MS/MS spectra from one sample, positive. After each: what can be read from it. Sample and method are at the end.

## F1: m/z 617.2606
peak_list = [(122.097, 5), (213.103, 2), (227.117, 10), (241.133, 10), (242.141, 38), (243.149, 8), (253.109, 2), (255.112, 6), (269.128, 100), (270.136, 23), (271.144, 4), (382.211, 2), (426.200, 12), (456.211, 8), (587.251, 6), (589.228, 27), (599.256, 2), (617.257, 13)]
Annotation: Ion formula probably C30H42NaO12+. This scan alone may not settle the call. tR 5.7 min.

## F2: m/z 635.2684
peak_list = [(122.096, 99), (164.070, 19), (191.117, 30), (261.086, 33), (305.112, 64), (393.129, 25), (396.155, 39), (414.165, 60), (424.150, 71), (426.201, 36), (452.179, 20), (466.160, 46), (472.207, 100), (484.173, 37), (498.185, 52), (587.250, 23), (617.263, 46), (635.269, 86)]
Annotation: Ion formula probably C33H39N4O9+. This scan alone may not settle the call. tR 5.7 min.
Annotated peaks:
- 122.096: C8H12N+
- 164.070: C9H10NO2+
- 191.117: C11H15N2O+
- 261.086: C13H13N2O4+
- 305.112: C15H17N2O5+
- 393.129: C18H21N2O8+
- 396.155: C21H22N3O5+
- 414.165: C21H24N3O6+
- 424.150: C22H22N3O6+
- 426.201: C23H28N3O5+
- 452.179: C21H28N2O9+•
- 466.160: C24H24N3O7+
- 472.207: C24H30N3O7+
- 484.173: C24H26N3O8+
- 587.250: C32H35N4O7+
- 617.263: C33H37N4O8+
- 635.269: C33H39N4O9+ precursor

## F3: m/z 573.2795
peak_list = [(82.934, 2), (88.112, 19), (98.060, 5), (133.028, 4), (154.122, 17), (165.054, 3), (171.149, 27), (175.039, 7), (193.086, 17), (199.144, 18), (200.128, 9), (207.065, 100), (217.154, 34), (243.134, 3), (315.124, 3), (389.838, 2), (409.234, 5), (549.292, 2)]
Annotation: Low-mass fragments fit 98.060 C5H8NO+, 88.112 C5H14N+. tR 5.8 min.

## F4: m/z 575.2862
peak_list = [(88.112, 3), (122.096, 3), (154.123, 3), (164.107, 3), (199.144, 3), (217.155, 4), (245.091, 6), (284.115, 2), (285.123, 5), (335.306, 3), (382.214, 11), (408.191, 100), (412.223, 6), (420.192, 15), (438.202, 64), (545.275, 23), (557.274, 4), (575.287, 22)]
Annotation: Ion formula probably C32H39N4O6+. tR 5.8 min.
Annotated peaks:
- 217.155: C10H21N2O3+
- 245.091: C13H13N2O3+
- 285.123: C16H17N2O3+
- 382.214: C22H28N3O3+
- 408.191: C23H26N3O4+
- 412.223: C23H30N3O4+
- 420.192: C24H26N3O4+
- 438.202: C24H28N3O5+
- 545.275: C31H37N4O5+
- 557.274: C32H37N4O5+
- 575.287: C32H39N4O6+ precursor

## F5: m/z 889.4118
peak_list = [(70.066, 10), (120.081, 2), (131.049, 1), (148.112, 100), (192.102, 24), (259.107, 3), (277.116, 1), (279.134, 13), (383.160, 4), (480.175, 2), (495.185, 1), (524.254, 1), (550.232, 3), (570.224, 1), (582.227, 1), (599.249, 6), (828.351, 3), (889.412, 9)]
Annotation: Low-mass fragments fit 148.112 C10H14N+, 70.066 C4H8N+. tR 5.7 min.

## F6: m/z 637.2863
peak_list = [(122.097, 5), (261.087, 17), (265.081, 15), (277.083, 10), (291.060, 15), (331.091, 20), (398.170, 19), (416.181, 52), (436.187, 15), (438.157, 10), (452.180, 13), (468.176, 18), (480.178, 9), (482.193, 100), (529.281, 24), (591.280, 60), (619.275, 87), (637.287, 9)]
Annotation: Ion formula probably C33H41N4O9+. Another ion of the same compound would help confirm this. tR 5.8 min.
Annotated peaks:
- 122.097: C8H12N+
- 261.087: C13H13N2O4+
- 265.081: C12H13N2O5+
- 277.083: C13H13N2O5+
- 291.060: C13H11N2O6+
- 331.091: C16H15N2O6+
- 398.170: C21H24N3O5+
- 416.181: C21H26N3O6+
- 436.187: C24H26N3O5+
- 438.157: C24H24NO7+
- 452.180: C21H28N2O9+•
- 468.176: C24H26N3O7+
- 480.178: C25H26N3O7+
- 482.193: C25H28N3O7+
- 591.280: C32H39N4O7+
- 619.275: C33H39N4O8+
- 637.287: C33H41N4O9+ precursor

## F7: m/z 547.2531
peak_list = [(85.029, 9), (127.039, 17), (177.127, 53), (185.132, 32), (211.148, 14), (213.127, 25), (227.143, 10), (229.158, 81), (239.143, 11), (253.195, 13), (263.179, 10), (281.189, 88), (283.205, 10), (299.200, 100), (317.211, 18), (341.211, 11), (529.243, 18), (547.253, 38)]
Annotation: Ion formula probably C29H39O10+. tR 5.8 min.
Annotated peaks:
- 85.029: C4H5O2+
- 127.039: C6H7O3+
- 177.127: C12H17O+
- 185.132: C14H17+
- 211.148: C16H19+
- 213.127: C15H17O+
- 227.143: C16H19O+
- 229.158: C16H21O+
- 239.143: C17H19O+
- 253.195: C19H25+
- 263.179: C20H23+
- 281.189: C20H25O+
- 283.205: C20H27O+
- 299.200: C20H27O2+
- 317.211: C20H29O3+
- 341.211: C22H29O3+
- 529.243: C29H37O9+
- 547.253: C29H39O10+ precursor

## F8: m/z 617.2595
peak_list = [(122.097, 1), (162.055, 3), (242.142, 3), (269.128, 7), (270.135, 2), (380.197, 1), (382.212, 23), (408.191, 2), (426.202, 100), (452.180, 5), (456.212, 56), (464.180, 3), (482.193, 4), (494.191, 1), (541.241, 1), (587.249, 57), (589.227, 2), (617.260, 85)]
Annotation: Ion formula probably C30H42NaO12+. This scan alone may not settle the call. tR 5.7 min.
Annotated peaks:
- 382.212: C22H31NaO4+•
- 426.202: C23H31NaO6+•
- 456.212: C24H33NaO7+•
- 587.249: C29H40NaO11+
- 617.260: C30H42NaO12+ precursor

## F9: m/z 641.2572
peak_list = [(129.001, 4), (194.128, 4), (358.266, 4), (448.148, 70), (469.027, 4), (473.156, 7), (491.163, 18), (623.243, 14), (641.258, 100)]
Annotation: Ion C32H42NaO12+, likely [M+Na]+ of C32H42O12; structure open. This scan alone may not settle the call. tR 5.8 min.
Annotated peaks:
- 448.148: C24H25NaO7+•
- 641.258: C32H42NaO12+ precursor

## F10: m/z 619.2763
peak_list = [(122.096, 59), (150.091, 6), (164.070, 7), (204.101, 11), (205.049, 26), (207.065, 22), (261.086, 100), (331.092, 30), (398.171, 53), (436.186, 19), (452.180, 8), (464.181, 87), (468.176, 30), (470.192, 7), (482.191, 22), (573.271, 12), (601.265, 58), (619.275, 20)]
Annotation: Ion C33H39N4O8+, likely [M+H]+ of C33H38N4O8; structure open. tR 5.7 min.
Annotated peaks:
- 122.096: C8H12N+
- 150.091: C9H12NO+
- 164.070: C9H10NO2+
- 204.101: C12H14NO2+
- 205.049: C11H9O4+
- 207.065: C11H11O4+
- 261.086: C13H13N2O4+
- 331.092: C16H15N2O6+
- 398.171: C21H24N3O5+
- 436.186: C24H26N3O5+
- 452.180: C24H26N3O6+
- 464.181: C25H26N3O6+
- 468.176: C24H26N3O7+
- 470.192: C24H28N3O7+
- 482.191: C25H28N3O7+
- 573.271: C32H37N4O6+
- 601.265: C33H37N4O7+
- 619.275: C33H39N4O8+ precursor

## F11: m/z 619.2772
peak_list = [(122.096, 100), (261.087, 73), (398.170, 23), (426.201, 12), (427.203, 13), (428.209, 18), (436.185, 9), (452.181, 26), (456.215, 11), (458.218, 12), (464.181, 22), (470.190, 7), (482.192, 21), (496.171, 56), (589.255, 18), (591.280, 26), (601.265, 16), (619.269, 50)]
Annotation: Ion C33H39N4O8+, likely [M+H]+ of C33H38N4O8; structure open. tR 5.7 min.
Annotated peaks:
- 122.096: C8H12N+
- 261.087: C13H13N2O4+
- 398.170: C21H24N3O5+
- 427.203: C27H27N2O3+
- 452.181: C24H26N3O6+
- 458.218: C25H32NO7+
- 464.181: C25H26N3O6+
- 470.190: C24H28N3O7+
- 482.192: C25H28N3O7+
- 496.171: C25H26N3O8+
- 591.280: C32H39N4O7+
- 601.265: C33H37N4O7+

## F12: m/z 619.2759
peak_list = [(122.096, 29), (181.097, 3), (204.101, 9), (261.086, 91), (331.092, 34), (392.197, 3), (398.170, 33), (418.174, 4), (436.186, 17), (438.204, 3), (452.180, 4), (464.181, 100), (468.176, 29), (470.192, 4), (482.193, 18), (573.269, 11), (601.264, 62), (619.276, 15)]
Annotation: Ion C33H39N4O8+, likely [M+H]+ of C33H38N4O8; structure open. tR 5.8 min.
Annotated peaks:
- 122.096: C8H12N+
- 204.101: C12H14NO2+
- 261.086: C13H13N2O4+
- 331.092: C16H15N2O6+
- 398.170: C21H24N3O5+
- 436.186: C24H26N3O5+
- 464.181: C25H26N3O6+
- 468.176: C24H26N3O7+
- 482.193: C25H28N3O7+
- 573.269: C32H37N4O6+
- 601.264: C33H37N4O7+
- 619.276: C33H39N4O8+ precursor

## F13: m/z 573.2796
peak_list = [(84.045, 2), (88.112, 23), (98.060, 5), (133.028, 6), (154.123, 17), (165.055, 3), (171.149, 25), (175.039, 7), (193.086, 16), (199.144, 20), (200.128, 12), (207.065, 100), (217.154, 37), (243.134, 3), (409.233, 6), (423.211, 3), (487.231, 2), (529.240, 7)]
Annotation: Low-mass fragments fit 98.060 C5H8NO+, 88.112 C5H14N+. Candidate ion formulas, none certain: C30H41N2O9+ 0.13. tR 5.7 min.

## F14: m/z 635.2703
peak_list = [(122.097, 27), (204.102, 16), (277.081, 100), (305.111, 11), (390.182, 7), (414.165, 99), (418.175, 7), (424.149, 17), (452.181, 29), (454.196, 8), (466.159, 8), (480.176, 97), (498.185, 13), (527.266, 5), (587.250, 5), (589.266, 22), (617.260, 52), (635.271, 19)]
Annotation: Mass differences fit H2O to 617.260, CH2O2 to 589.266. Candidate ion formulas, none certain: C31H38F3N4O7+ 0.80; C33H39N4O9+ 0.20. If right, neutral C31H37F3N4O7, [M+H]+. If C31H38F3N4O7+: peaks explained: 617.260 C31H36F3N4O6+, 589.266 C30H36F3N4O5+, 587.250 C30H34F3N4O5+, 204.102 C12H14NO2+, 122.097 C8H12N+. tR 5.8 min.

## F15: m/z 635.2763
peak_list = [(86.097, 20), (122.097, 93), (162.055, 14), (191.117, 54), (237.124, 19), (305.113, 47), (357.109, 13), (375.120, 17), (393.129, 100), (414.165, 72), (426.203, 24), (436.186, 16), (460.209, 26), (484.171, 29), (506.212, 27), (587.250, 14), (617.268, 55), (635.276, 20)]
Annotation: Mass differences fit H2O to 617.268. Low-mass fragments fit 122.097 C8H12N+, 86.097 C5H12N+. Often a marker: 86.097 (leucine or isoleucine immonium); isomers are possible. Candidate ion formulas, none certain: C33H44N2NaO7S+ 0.14; C35H43N2O7S+ 0.09. tR 5.7 min.

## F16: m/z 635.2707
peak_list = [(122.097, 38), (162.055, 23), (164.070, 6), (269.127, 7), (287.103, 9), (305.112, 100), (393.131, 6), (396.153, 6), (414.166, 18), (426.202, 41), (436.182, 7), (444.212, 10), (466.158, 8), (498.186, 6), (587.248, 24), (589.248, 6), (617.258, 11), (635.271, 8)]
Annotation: Ion formula probably C33H39N4O9+. This scan alone may not settle the call. tR 5.7 min.
Annotated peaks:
- 122.097: C8H12N+
- 162.055: C9H8NO2+
- 287.103: C15H15N2O4+
- 305.112: C15H17N2O5+
- 393.131: C18H21N2O8+
- 414.166: C21H24N3O6+
- 426.202: C23H28N3O5+
- 444.212: C23H30N3O6+
- 498.186: C25H28N3O8+
- 587.248: C32H35N4O7+
- 635.271: C33H39N4O9+ precursor

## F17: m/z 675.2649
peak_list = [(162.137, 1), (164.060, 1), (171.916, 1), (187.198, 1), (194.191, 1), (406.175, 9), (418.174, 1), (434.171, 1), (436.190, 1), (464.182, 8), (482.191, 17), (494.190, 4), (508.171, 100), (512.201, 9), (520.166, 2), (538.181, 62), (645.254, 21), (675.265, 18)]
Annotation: Ion C35H39N4O10+, likely [M+H]+ of C35H38N4O10; structure open. This scan alone may not settle the call. tR 5.7 min.
Annotated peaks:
- 406.175: C23H24N3O4+
- 464.182: C25H26N3O6+
- 482.191: C25H28N3O7+
- 508.171: C26H26N3O8+
- 512.201: C26H30N3O8+
- 538.181: C27H28N3O9+
- 645.254: C34H37N4O9+
- 675.265: C35H39N4O10+ precursor

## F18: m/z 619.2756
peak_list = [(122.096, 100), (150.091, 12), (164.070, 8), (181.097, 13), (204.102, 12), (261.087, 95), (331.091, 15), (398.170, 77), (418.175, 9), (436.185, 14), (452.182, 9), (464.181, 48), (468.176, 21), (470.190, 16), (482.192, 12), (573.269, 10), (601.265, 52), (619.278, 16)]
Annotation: Ion C33H39N4O8+, likely [M+H]+ of C33H38N4O8; structure open. tR 5.8 min.
Annotated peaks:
- 122.096: C8H12N+
- 150.091: C9H12NO+
- 164.070: C9H10NO2+
- 181.097: C9H13N2O2+
- 204.102: C12H14NO2+
- 261.087: C13H13N2O4+
- 331.091: C16H15N2O6+
- 398.170: C21H24N3O5+
- 418.175: C24H24N3O4+
- 436.185: C24H26N3O5+
- 452.182: C24H26N3O6+
- 464.181: C25H26N3O6+
- 468.176: C24H26N3O7+
- 482.192: C25H28N3O7+
- 573.269: C32H37N4O6+
- 601.265: C33H37N4O7+
- 619.278: C33H39N4O8+ precursor

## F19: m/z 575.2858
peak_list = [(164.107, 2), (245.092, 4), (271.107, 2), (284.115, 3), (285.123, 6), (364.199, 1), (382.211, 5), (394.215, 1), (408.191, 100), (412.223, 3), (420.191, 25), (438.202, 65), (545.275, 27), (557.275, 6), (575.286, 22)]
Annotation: Ion formula probably C32H39N4O6+. tR 5.8 min.
Annotated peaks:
- 285.123: C16H17N2O3+
- 382.211: C22H28N3O3+
- 408.191: C23H26N3O4+
- 420.191: C24H26N3O4+
- 438.202: C24H28N3O5+
- 545.275: C31H37N4O5+
- 557.275: C32H37N4O5+
- 575.286: C32H39N4O6+ precursor

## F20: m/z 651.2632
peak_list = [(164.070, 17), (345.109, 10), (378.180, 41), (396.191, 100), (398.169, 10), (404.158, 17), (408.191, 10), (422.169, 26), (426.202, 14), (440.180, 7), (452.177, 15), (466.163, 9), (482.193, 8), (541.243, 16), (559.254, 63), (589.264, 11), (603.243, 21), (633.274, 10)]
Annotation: Ion formula probably C30H44NaO14+. Another ion of the same compound would help confirm this. tR 5.8 min.
Annotated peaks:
- 378.180: C22H27NaO4+•
- 396.191: C22H29NaO5+•
- 408.191: C23H29NaO5+•
- 426.202: C23H31NaO6+•
- 541.243: C28H38NaO9+
- 589.264: C29H42NaO11+
- 603.243: C29H40NaO12+

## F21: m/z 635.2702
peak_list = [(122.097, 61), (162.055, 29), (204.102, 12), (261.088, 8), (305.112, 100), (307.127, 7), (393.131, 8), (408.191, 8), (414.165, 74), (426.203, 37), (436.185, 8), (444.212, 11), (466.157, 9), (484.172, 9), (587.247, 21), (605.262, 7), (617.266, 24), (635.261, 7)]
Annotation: Ion formula probably C33H39N4O9+. This scan alone may not settle the call. tR 5.7 min.
Annotated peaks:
- 122.097: C8H12N+
- 162.055: C9H8NO2+
- 204.102: C12H14NO2+
- 261.088: C13H13N2O4+
- 305.112: C15H17N2O5+
- 393.131: C18H21N2O8+
- 408.191: C23H26N3O4+
- 414.165: C21H24N3O6+
- 426.203: C23H28N3O5+
- 436.185: C24H26N3O5+
- 444.212: C23H30N3O6+
- 484.172: C24H26N3O8+
- 605.262: C32H37N4O8+

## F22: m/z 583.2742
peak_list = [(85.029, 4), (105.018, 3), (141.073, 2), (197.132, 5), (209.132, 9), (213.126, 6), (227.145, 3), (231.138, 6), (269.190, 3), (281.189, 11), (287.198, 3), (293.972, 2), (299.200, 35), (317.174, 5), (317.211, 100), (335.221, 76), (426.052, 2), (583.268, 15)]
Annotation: Ion formula probably C29H43O12+. tR 5.7 min.
Annotated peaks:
- 85.029: C4H5O2+
- 197.132: C15H17+
- 209.132: C16H17+
- 231.138: C15H19O2+
- 281.189: C20H25O+
- 299.200: C20H27O2+
- 317.174: C19H25O4+
- 317.211: C20H29O3+
- 335.221: C20H31O4+

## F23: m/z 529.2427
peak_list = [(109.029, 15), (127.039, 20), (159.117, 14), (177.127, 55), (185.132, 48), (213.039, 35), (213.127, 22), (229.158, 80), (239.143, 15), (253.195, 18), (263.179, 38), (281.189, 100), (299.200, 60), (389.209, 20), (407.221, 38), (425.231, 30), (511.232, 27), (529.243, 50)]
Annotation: Ion formula probably C29H37O9+. tR 5.8 min.
Annotated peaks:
- 109.029: C6H5O2+
- 127.039: C6H7O3+
- 159.117: C12H15+
- 177.127: C12H17O+
- 185.132: C14H17+
- 213.039: C9H9O6+
- 213.127: C15H17O+
- 229.158: C16H21O+
- 239.143: C17H19O+
- 253.195: C19H25+
- 263.179: C20H23+
- 281.189: C20H25O+
- 299.200: C20H27O2+
- 407.221: C26H31O4+
- 425.231: C26H33O5+
- 511.232: C29H35O8+
- 529.243: C29H37O9+ precursor

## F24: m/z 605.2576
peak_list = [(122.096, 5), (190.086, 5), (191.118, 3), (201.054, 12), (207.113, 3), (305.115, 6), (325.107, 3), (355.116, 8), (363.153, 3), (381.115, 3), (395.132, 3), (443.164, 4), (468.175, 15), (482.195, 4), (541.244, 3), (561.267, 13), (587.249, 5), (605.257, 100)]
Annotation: Ion C29H42NaO12+, likely [M+Na]+ of C29H42O12; structure open. This scan alone may not settle the call. tR 5.7 min.
Annotated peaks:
- 201.054: C12H9O3+
- 305.115: C18H18NaO3+
- 325.107: C19H17O5+
- 355.116: C18H20NaO6+
- 381.115: C16H22NaO9+
- 482.195: C27H30O8+•
- 541.244: C28H38NaO9+
- 561.267: C28H42NaO10+
- 587.249: C29H40NaO11+
- 605.257: C29H42NaO12+ precursor

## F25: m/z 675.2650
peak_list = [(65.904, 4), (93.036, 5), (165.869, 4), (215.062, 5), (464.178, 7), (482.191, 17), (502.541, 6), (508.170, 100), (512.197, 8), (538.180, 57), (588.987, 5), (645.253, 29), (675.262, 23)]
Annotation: Ion C35H39N4O10+, likely [M+H]+ of C35H38N4O10; structure open. This scan alone may not settle the call. tR 5.7 min.
Annotated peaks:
- 482.191: C25H28N3O7+
- 508.170: C26H26N3O8+
- 512.197: C33H26N3O3+
- 538.180: C27H28N3O9+
- 645.253: C34H37N4O9+
- 675.262: C35H39N4O10+ precursor

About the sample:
Organism or sample type: Selaginella kraussiana
Acquired on: Orbitrap Fusion
This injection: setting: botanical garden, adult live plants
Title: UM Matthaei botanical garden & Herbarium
Tags: Plant peptides
